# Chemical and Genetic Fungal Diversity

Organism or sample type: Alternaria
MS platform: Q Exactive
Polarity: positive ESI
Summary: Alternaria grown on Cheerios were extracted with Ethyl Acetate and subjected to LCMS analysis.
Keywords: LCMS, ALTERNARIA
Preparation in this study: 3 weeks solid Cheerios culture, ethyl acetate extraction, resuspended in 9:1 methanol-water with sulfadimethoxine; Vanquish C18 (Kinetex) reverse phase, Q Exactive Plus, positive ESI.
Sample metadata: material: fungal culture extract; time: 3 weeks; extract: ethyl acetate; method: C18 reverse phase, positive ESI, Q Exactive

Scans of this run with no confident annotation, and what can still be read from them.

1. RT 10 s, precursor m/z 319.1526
very strong	319.1541 [C18H23O5+ (precursor)]
strong	107.0857 [C8H11+],153.0184 [C7H5O4+],207.0656 [C11H11O4+],301.1437 [C18H21O4+ (loss of H2O)]
medium	69.0701 [C5H9+],79.0544 [C6H7+],81.0700 [C6H9+],95.0492 [C6H7O+],95.0856 [C7H11+],105.0700 [C8H9+],109.1013 [C8H13+],133.1014 [C10H13+],147.1169 [C11H15+],155.0340 [C7H7O4+],160.0521 [C10H8O2+•],161.0963 [C11H13O+],179.1068 [C11H15O2+],181.0501 [C9H9O4+],205.0860 [C12H13O3+],207.1007 [C12H15O3+],223.0945
-> Likely formula C18H22O5 ([M+H]+, ion C18H23O5+). (p = 0.87)

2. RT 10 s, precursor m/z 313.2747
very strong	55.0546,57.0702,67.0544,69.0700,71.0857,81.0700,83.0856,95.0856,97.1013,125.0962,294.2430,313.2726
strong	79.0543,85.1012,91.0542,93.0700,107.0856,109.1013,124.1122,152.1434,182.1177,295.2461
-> By mass alone: 125.0962 C8H13O+, 109.1013 C8H13+, 107.0856 C8H11+, 97.1013 C7H13+, 95.0856 C7H11+, 93.0700 C7H9+, 91.0542 C7H7+, 85.1012 C6H13+, 83.0856 C6H11+, 81.0700 C6H9+, 79.0543 C6H7+, 71.0857 C5H11+, 69.0700 C5H9+, 67.0544 C5H7+, 57.0702 C4H9+, 55.0546 C4H7+.

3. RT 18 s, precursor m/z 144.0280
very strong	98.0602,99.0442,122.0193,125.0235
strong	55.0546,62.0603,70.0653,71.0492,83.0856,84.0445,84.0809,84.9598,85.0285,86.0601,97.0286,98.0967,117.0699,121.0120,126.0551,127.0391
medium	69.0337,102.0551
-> By mass alone: 97.0286 C5H5O2+, 85.0285 C4H5O2+, 84.0445 C4H6NO+, 69.0337 C4H5O+.

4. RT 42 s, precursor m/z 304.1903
very strong	113.0598 [C6H9O2+]
strong	304.1892 [C18H26NO3+ (precursor)]
medium	165.0662,248.1045,274.9972,287.1648 [C18H23O3+ (loss of NH3)]
weak	69.0336,95.0492,102.0914 [C5H12NO+],107.0856,109.1014,114.0633,133.1016,136.0395,163.1119,165.0543,181.0496,191.0703,241.0051,253.8810,257.9955,258.0648
-> Ion formula probably C18H26NO3+. This spectrum alone may not be enough to confirm it. (p = 0.61)

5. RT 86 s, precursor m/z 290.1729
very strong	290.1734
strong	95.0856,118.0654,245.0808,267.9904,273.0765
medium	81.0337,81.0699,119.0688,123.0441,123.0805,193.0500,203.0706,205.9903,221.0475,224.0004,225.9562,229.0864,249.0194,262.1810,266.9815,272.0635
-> Composition C15H25NNaO3+; not identified further. This ion alone may not settle the call.

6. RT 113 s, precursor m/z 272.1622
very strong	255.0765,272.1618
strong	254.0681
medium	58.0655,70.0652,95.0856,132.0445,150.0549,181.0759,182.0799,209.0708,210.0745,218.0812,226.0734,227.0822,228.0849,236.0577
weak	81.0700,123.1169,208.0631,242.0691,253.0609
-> By mass alone: 123.1169 C9H15+, 95.0856 C7H11+, 81.0700 C6H9+, 70.0652 C4H8N+, 58.0655 C3H8N+.

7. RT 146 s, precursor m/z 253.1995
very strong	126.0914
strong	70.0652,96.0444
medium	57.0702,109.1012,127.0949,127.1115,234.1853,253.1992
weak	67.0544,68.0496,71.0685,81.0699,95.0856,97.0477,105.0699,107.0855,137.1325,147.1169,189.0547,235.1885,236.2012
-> Composition C15H26NO2+; not identified further. The selected precursor is its M+1 isotope peak. (p = 0.97)

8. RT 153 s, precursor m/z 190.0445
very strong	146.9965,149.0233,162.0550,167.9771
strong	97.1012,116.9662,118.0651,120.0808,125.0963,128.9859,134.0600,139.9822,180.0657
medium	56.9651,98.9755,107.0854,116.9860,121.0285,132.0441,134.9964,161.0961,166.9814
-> Probably not a sample metabolite as such: calcium adduct ion, CaC5H14N2OS+. (p = 0.54)

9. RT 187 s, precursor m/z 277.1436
very strong	277.1436 [C16H21O4+ (precursor)]
medium	149.0598 [C9H9O2+],171.1268,231.0652,259.0602,259.1328 [C16H19O3+ (loss of H2O)]
weak	58.0655,81.0700 [C6H9+],85.0285 [C4H5O2+],93.0700 [C7H9+],95.0492 [C6H7O+],95.0856 [C7H11+],105.0700 [C8H9+],121.1013,123.1169 [C9H15+],151.0753 [C9H11O2+],181.0860 [C10H13O3+ (loss of C6H8O)],203.0701 [C12H11O3+ (loss of C4H10O)],233.0808 [C13H13O4+ (loss of C3H8)],235.0603,236.0638,260.0572
-> Composition C16H21O4+; not identified further. (p = 0.92)

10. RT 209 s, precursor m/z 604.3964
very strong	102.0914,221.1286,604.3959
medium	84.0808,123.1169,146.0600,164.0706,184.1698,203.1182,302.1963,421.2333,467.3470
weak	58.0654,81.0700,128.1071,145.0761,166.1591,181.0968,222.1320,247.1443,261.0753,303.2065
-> Tentative formulas, best first: C33H54N3O7+, score 0.52. Under C33H54N3O7+: assigned ions: 467.3470 C26H47N2O5+, 421.2333 C22H33N2O6+, 302.1963 C15H28NO5+, 247.1443 C14H19N2O2+, 221.1286 C12H17N2O2+, 203.1182 C12H15N2O+, 184.1698 C11H22NO+, 166.1591 C11H20N+, 164.0706 C9H10NO2+, 146.0600 C9H8NO+, 128.1071 C7H14NO+, 123.1169 C9H15+, 102.0914 C5H12NO+, 84.0808 C5H10N+, 81.0700 C6H9+.

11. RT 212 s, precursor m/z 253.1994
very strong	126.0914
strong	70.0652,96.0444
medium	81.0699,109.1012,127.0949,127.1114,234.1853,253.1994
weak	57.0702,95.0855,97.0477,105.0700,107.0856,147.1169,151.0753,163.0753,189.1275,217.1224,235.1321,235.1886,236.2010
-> Composition C15H26NO2+; not identified further. The selected precursor is its M+1 isotope peak. (p = 0.98)

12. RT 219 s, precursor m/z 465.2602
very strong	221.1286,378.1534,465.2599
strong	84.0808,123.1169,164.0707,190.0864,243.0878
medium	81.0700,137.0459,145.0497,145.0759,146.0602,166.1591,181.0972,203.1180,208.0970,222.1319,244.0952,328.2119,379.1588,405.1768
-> By mass alone: 166.1591 C11H20N+, 145.0759 C9H9N2+, 145.0497 C6H9O4+, 137.0459 C5H5N4O+, 123.1169 C9H15+, 84.0808 C5H10N+, 81.0700 C6H9+.

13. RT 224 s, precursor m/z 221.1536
very strong	161.1326 [C12H17+ (loss of C2H4O2)],221.1531 [C14H21O2+ (precursor)]
strong	81.0699 [C6H9+],93.0699 [C7H9+],95.0855 [C7H11+],105.0700 [C8H9+],107.0855 [C8H11+],115.0754 [C6H11O2+],119.0493 [C8H7O+],119.0856 [C9H11+],121.1012,133.1013 [C10H13+ (loss of C4H8O2)],137.0598 [C8H9O2+ (loss of C6H12)],161.0707,175.0751,175.1114 [C12H15O+ (loss of C2H6O)],175.1480 [C13H19+ (loss of CH2O2)],178.1223,179.0822,185.1326 [C14H17+ (loss of 2 H2O)],203.0693,203.1431 [C14H19O+ (loss of H2O)]
-> Likely formula C14H20O2 ([M+H]+, ion C14H21O2+). (p = 0.81)

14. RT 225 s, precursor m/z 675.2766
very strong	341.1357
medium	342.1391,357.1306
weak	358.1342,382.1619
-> Tentative formulas, best first: C33H43N2O13+, score 0.24.

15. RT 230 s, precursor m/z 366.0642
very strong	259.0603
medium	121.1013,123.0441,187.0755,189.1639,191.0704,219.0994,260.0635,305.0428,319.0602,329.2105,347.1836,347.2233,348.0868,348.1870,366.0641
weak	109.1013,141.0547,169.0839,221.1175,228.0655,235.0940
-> By mass alone: 123.0441 C7H7O2+.

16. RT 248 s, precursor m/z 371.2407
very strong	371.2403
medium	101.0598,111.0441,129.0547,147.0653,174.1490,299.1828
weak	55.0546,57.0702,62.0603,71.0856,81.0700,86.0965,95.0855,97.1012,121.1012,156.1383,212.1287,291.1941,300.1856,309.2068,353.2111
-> By mass alone: 174.1490 C9H20NO2+, 156.1383 C9H18NO+, 147.0653 C6H11O4+, 129.0547 C6H9O3+, 111.0441 C6H7O2+, 101.0598 C5H9O2+, 97.1012 C7H13+, 95.0855 C7H11+, 86.0965 C5H12N+, 81.0700 C6H9+, 71.0856 C5H11+, 62.0603 C2H8NO+, 57.0702 C4H9+, 55.0546 C4H7+.

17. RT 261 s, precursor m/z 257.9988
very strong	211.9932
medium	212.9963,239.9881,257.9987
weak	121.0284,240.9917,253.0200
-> Tentative formulas, best first: C10H9ClNO3S+, score 0.30; C7H4N3O8+, score 0.30. Mass differences fit H2O to 239.9881, CH2O2 to 211.9932.

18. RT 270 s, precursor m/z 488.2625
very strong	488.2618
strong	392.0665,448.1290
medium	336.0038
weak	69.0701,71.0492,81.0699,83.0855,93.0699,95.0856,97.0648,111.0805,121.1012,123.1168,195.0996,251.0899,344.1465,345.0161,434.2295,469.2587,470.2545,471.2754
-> By mass alone: 123.1168 C9H15+, 111.0805 C7H11O+, 97.0648 C6H9O+, 95.0856 C7H11+, 93.0699 C7H9+, 83.0855 C6H11+, 81.0699 C6H9+, 71.0492 C4H7O+, 69.0701 C5H9+.

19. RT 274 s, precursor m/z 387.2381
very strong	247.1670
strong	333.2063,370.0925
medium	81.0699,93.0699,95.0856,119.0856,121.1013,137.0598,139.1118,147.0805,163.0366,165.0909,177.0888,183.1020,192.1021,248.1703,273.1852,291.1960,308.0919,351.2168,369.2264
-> Ion formula probably C20H35O7+.

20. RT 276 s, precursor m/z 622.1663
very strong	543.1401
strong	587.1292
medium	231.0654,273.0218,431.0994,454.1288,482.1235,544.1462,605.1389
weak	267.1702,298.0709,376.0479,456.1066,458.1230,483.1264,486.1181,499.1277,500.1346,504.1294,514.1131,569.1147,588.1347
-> Tentative formulas, best first: C30H28N3O12+, score 0.49. Mass differences fit H2O + NH3 to 587.1292.

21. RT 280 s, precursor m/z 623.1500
very strong	488.0977 [C26H18NO9+]
strong	470.0839 [C23H18O11+•],506.1084 [C26H20NO10+],543.1404 [C29H23N2O9+ (loss of CH4O4)]
medium	191.0341 [C10H7O4+],231.0652 [C13H11O4+],267.1706,270.0763 [C15H12NO4+],273.0205 [C5H9N2O11+],295.1654,298.0709 [C16H12NO5+],414.0976 [C24H16NO6+],432.1071 [C24H18NO7+],444.1074 [C25H18NO7+],454.1295 [C27H20NO6+],460.1025 [C25H18NO8+],486.1190 [C27H20NO8+],489.1006,498.1184 [C28H20NO8+],544.1449,587.1291 [C30H23N2O11+ (loss of 2 H2O)],588.1240
-> Ion formula probably C30H27N2O13+. (p = 0.68)

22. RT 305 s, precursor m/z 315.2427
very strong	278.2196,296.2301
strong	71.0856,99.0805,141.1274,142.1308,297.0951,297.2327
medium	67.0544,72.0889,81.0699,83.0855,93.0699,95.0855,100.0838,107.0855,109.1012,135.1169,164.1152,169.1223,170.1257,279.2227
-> By mass alone: 141.1274 C9H17O+, 135.1169 C10H15+, 109.1012 C8H13+, 107.0855 C8H11+, 99.0805 C6H11O+, 95.0855 C7H11+, 93.0699 C7H9+, 83.0855 C6H11+, 81.0699 C6H9+, 71.0856 C5H11+, 67.0544 C5H7+.
